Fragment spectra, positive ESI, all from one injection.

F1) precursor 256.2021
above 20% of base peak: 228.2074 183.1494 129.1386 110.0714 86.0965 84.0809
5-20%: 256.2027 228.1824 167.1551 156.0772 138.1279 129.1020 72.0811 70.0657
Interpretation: Ion formula probably C13H26N3O2+. (p = 0.71). Retention time: 0.7 min.
Annotated peaks: 70.0657 C4H8N+ (loss of C9H18N2O2); 72.0811 C4H10N+ (loss of C9H16N2O2); 84.0809 C5H10N+ (loss of C8H16N2O2); 86.0965 C5H12N+ (loss of C8H14N2O2); 110.0714 C5H8N3+ (loss of C8H18O2); 129.1020 C6H13N2O+ (loss of C7H13NO); 129.1386 C7H17N2+ (loss of C6H9NO2); 138.1279 C9H16N+ (loss of C4H10N2O2); 156.0772 C6H10N3O2+ (loss of C7H16); 167.1551 C10H19N2+ (loss of C3H7NO2); 183.1494 C10H19N2O+ (loss of C3H7NO); 228.2074 C12H26N3O+ (loss of CO); 256.2027 C13H26N3O2+ precursor

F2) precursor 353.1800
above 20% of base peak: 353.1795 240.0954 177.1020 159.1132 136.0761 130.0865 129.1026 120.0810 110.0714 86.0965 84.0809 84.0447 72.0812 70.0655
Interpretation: Ion formula probably C14H26N4NaO5+. This ion alone may not settle the call. (p = 0.73). Retention time: 0.7 min.
Annotated peaks: 70.0655 C4H8N+; 72.0812 C4H10N+; 84.0447 C4H6NO+; 84.0809 C5H10N+; 86.0965 C5H12N+; 110.0714 C5H8N3+; 120.0810 C8H10N+; 129.1026 C6H13N2O+; 130.0865 C6H12NO2+; 136.0761 C8H10NO+; 159.1132 C7H15N2O2+ (loss of C7H11N2NaO3); 177.1020 C10H13N2O+ (loss of C4H13N2NaO4); 240.0954 C8H15N3NaO4+ (loss of C6H11NO); 353.1795 C14H26N4NaO5+ precursor

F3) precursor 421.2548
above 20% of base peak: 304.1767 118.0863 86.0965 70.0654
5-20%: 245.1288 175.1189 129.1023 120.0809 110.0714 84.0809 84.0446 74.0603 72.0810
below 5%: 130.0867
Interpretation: Small ions: 129.1023 C6H13N2O+, 120.0809 C8H10N+, 118.0863 C5H12NO2+, 110.0714 C5H8N3+, 86.0965 C5H12N+, 84.0809 C5H10N+, 84.0446 C4H6NO+, 74.0603 C3H8NO+, 72.0810 C4H10N+, 70.0654 C4H8N+. Retention time: 0.8 min.

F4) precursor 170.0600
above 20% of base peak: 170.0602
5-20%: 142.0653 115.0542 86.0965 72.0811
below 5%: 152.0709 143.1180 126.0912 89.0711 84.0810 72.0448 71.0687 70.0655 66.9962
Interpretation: The ion is C11H8NO+. Retention time: 0.8 min.

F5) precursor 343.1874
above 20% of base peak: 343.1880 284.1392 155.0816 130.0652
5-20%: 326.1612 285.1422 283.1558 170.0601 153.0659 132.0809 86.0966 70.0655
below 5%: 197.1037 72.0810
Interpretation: [M+H]+ of C17H22N6O2; a weak lead is NC(N)=NCCCC1NC(=O)C(Cc2c[nH]c3ccccc23)NC1=O or something close to it. (p = 0.54). Retention time: 0.8 min.
Structure candidates for C17H22N6O2 [M+H]+, most likely first: NC(N)=NCCCC1NC(=O)C(Cc2c[nH]c3ccccc23)NC1=O: 0.54; none of these: 0.46
Annotated peaks: 70.0655 C4H8N+; 72.0810 C4H10N+; 86.0966 C5H12N+; 130.0652 C9H8N+; 132.0809 C9H10N+; 153.0659 C7H9N2O2+ (loss of C10H14N4); 155.0816 C7H11N2O2+ (loss of C10H12N4); 170.0601 C11H8NO+ (loss of C6H15N5O); 197.1037 C8H13N4O2+ (loss of C9H10N2); 283.1558 C16H19N4O+ (loss of CH4N2O); 284.1392 C16H18N3O2+ (loss of CH5N3); 326.1612 C17H20N5O2+ (loss of NH3); 343.1880 C17H23N6O2+ precursor

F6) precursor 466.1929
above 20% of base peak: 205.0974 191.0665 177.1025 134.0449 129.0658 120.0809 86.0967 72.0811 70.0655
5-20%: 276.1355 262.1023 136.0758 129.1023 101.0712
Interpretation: [M+H]+ of C20H27N5O8; a weak lead is CC(NC(=O)C(Cc1ccccc1)NC(=O)CN)C(=O)NCC(=O)NC(CC(=O)O)C(=O)O or something close to it. This scan alone may not settle the call. (p = 0.56). Retention time: 0.8 min.
Structure candidates for C20H27N5O8 [M+H]+, most likely first: CC(NC(=O)C(Cc1ccccc1)NC(=O)CN)C(=O)NCC(=O)NC(CC(=O)O)C(=O)O: 0.56; none of these: 0.44
Annotated peaks: 70.0655 C4H8N+; 72.0811 C4H10N+; 86.0967 C5H12N+; 101.0712 C4H9N2O+; 120.0809 C8H10N+; 129.0658 C5H9N2O2+; 129.1023 C6H13N2O+; 134.0449 C4H8NO4+; 136.0758 C8H10NO+; 177.1025 C10H13N2O+; 191.0665 C6H11N2O5+; 205.0974 C11H13N2O2+

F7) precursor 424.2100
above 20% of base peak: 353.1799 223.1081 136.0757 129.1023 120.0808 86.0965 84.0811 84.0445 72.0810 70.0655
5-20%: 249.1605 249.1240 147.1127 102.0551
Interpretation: Small ions: 147.1127 C6H15N2O2+, 136.0757 C8H10NO+, 129.1023 C6H13N2O+, 120.0808 C8H10N+, 102.0551 C4H8NO2+, 86.0965 C5H12N+, 84.0811 C5H10N+, 84.0445 C4H6NO+, 72.0810 C4H10N+, 70.0655 C4H8N+. Retention time: 0.9 min.

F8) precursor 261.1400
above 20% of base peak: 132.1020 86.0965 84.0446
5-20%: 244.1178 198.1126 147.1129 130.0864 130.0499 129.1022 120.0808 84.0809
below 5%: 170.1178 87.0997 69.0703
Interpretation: Small ions: 147.1129 C6H15N2O2+, 132.1020 C6H14NO2+, 130.0864 C6H12NO2+, 86.0965 C5H12N+, 84.0809 C5H10N+, 84.0446 C4H6NO+. Retention time: 0.9 min.

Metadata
Sample origin: Mus musculus
Instrument: Q Exactive
Study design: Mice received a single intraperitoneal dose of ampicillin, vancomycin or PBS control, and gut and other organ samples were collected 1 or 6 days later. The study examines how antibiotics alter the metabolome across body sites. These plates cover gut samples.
Material: caecum
Extract: methanol-water (1:1)
Method: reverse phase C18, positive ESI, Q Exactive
Project: ABX 3D Mouse Plates 1-16
Accession: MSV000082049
